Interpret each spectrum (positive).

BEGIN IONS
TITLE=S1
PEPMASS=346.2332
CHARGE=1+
55.0287 51 C2H3N2+
74.0609 161 C3H8NO+
77.9287 58
86.0970 417 C5H12N+
101.0713 186 C4H9N2O+
142.1223 123 C8H16NO+
187.1439 999 C9H19N2O2+
187.1590 126
215.1392 185 C10H19N2O3+
END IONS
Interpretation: Tentatively Thr-Ile-Leu, CCC(C)C(NC(=O)C(N)C(C)O)C(=O)NC(CC(C)C)C(=O)O or a related isomer (C16H31N3O5, [M+H]+). Class: Polypeptides. Elutes at 556 s.
Candidates for C16H31N3O5 [M+H]+, with the chance of each: Thr-Ile-Leu, CCC(C)C(NC(=O)C(N)C(C)O)C(=O)NC(CC(C)C)C(=O)O 0.09; Thr-Ile-Ile, CCC(C)C(NC(=O)C(NC(=O)C(N)C(C)O)C(C)CC)C(=O)O 0.05; Thr-Leu-Leu, CC(C)CC(NC(=O)C(CC(C)C)NC(=O)C(N)C(C)O)C(=O)O 0.05; Thr-Leu-Ile, CCC(C)C(NC(=O)C(CC(C)C)NC(=O)C(N)C(C)O)C(=O)O 0.04; none of these 0.77

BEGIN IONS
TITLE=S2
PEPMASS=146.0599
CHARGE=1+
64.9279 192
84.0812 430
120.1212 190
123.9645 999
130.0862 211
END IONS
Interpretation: Tentative composition C9H8NO+. Some main peaks are unassigned, so the spectrum may be mixed. Elutes at 680 s.

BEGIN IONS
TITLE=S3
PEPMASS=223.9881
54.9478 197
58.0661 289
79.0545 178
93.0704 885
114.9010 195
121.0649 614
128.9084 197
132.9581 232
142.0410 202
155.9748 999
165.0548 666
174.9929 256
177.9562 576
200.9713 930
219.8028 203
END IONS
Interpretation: No annotation. Elutes at 691 s.

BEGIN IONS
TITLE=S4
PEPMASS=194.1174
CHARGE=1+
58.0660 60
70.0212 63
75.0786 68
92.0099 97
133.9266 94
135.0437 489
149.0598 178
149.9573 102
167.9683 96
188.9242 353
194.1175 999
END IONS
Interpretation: Ion formula C11H16NO2+; adduct and structure open. Elutes at 779 s.

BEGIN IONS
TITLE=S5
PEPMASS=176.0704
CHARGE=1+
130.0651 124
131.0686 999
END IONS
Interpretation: Ion C10H10NO2+, likely [M+H]+ of C10H9NO2; structure open. Some main peaks are unassigned, so the spectrum may be mixed. Elutes at 810 s.

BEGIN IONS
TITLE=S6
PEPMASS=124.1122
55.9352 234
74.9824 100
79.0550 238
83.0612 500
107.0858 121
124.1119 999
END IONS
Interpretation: Precursor loses NH3 to 107.0858, C2H7N to 79.0550. Small ions: 107.0858 C8H11+. Elutes at 920 s.

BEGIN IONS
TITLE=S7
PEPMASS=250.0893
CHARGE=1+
110.1369 58
115.1565 68
128.0531 450 C6H10NS+
156.0474 999 C7H10NOS+ loss of C6H6O
250.0892 179 precursor
END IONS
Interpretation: Tentative composition C13H16NO2S+. Elutes at 1018 s.

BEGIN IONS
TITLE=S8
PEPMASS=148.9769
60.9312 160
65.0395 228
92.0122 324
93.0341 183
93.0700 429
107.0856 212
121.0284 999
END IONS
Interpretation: Unknown. Elutes at 1113 s.

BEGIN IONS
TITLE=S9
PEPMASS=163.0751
86.8907 59
105.0339 999 C7H5O+ loss of C3H6O
116.9664 142
139.9819 149
163.0749 274 precursor
END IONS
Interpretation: Ion C10H11O2+, likely [M+H]+ of C10H10O2; structure open. Elutes at 1196 s.
Candidates for C10H10O2 [M+H]+, with the chance of each: Allyl benzoate, C=CCOC(=O)c1ccccc1 0.31; Benzoylacetone, CC(=O)CC(=O)c1ccccc1 0.10; 1-(7-methoxycyclohepta-1,3,4,6-tetraen-1-yl)ethanone, COC1=CC=C=CC=C1C(C)=O 0.07; none of these 0.52

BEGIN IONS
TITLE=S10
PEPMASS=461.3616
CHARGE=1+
50.0101 56
57.0708 864 C4H9+
71.0863 999 C5H11+
85.1018 717 C6H13+
99.1173 103 C7H15+
127.1343 68
149.0232 828 C8H5O3+
151.9946 68
396.8056 77
END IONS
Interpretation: Tentatively CC(C)CCCCCCCCOC(=O)c1ccccc1C(=O)OCCCCCCCC(C)C or a related isomer (C29H48O4, [M+H]+). Elutes at 1503 s.
Candidates for C29H48O4 [M+H]+, with the chance of each: CC(C)CCCCCCCCOC(=O)c1ccccc1C(=O)OCCCCCCCC(C)C 0.16; 1-O-decyl 2-O-undecyl benzene-1,2-dicarboxylate, CCCCCCCCCCCOC(=O)c1ccccc1C(=O)OCCCCCCCCCC 0.08; CC(C)CCCCCCCCCCOC(=O)c1ccccc1C(=O)OCCCCCC(C)C 0.05; 1-O-decyl 2-O-(9-methyldecyl) benzene-1,2-dicarboxylate, CCCCCCCCCCOC(=O)c1ccccc1C(=O)OCCCCCCCCC(C)C 0.04; 2-O-(8-methylnonyl) 1-O-undecyl benzene-1,2-dicarboxylate, CCCCCCCCCCCOC(=O)c1ccccc1C(=O)OCCCCCCCC(C)C 0.03; none of these 0.64

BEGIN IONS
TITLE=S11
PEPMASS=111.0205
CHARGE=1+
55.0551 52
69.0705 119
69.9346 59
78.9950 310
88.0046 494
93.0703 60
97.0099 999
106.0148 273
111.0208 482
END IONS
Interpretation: Precursor loses CH4O to 78.9950. Elutes at 1654 s.

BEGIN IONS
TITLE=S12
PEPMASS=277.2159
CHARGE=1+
55.0551 84 C4H7+
57.0705 51 C4H9+
67.0550 169 C5H7+
69.0707 207 C5H9+
79.0550 268 C6H7+
81.0342 177 C5H5O+
81.0705 244 C6H9+
91.0548 143 C7H7+
92.0130 158
93.0704 476 C7H9+
95.0497 181 C6H7O+
95.0861 194 C7H11+
105.0702 109 C8H9+
107.0858 272 C8H11+
109.1015 83 C8H13+
117.0699 53 C9H9+
119.0854 87 C9H11+
121.1014 120 C9H13+
133.1009 136 C10H13+
135.1169 144 C10H15+
147.1169 79 C11H15+
149.1326 119 C11H17+
151.1115 106 C10H15O+
161.1325 79 C12H17+
190.9460 52
235.9345 47
259.2051 69
277.2158 999 precursor
END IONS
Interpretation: A weak lead: FA 18:3;O, C18H30O3, [M+H-H2O]+. Elutes at 2072 s.

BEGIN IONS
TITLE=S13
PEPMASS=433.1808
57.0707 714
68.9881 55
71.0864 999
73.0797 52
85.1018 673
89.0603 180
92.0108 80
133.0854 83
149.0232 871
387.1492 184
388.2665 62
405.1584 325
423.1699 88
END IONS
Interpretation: Small ions: 89.0603 C4H9O2+, 85.1018 C6H13+. Elutes at 2149 s.

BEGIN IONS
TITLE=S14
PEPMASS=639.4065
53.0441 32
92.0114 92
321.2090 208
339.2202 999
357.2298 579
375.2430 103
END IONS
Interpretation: Tentative composition C33H60NaO10+. This ion alone may not settle the call. Elutes at 2185 s.

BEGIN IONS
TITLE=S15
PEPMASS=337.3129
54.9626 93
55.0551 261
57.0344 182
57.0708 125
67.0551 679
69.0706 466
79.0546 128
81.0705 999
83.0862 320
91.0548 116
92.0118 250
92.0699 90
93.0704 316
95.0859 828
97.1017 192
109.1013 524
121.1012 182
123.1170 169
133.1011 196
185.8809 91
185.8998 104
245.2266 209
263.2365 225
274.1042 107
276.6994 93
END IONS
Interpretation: Small ions: 133.1011 C10H13+, 123.1170 C9H15+, 121.1012 C9H13+, 109.1013 C8H13+, 97.1017 C7H13+, 95.0859 C7H11+, 93.0704 C7H9+, 91.0548 C7H7+, 83.0862 C6H11+, 81.0705 C6H9+, 79.0546 C6H7+. Elutes at 2340 s.

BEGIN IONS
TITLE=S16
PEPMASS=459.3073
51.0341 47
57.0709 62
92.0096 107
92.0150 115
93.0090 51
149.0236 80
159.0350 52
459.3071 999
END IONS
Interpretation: Ion formula C23H48KO6+; adduct and structure open. This ion alone may not settle the call. Elutes at 2453 s.

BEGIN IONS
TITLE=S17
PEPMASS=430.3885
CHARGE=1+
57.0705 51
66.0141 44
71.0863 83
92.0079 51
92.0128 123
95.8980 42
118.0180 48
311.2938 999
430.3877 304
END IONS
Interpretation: Ion formula C25H52NO4+; adduct and structure open. Elutes at 2513 s.

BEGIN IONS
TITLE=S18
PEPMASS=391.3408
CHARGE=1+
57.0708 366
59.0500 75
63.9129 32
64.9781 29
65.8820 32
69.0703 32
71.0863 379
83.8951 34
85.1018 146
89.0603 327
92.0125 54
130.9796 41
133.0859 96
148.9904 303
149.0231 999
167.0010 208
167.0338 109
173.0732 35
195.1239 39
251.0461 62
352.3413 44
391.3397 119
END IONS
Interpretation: Tentative composition C22H47O5+. Elutes at 2556 s.

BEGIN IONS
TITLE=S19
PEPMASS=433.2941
53.0031 22
57.0708 585 C4H9+
71.0863 999 C5H11+
85.1018 676 C6H13+
126.9874 25
127.1480 41 C9H19+
141.1632 33
149.0232 964 C8H5O3+
167.0338 49 C8H7O4+
266.0264 25
293.1730 44
299.7801 26
326.3025 26
END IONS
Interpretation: Tentative composition C26H41O5+. This spectrum alone may not be enough to confirm it. Elutes at 2573 s.

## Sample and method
Mass spectrometer: Q Exactive
Material: sewage sludge
Method: iterative inclusion list acquisition
Dataset: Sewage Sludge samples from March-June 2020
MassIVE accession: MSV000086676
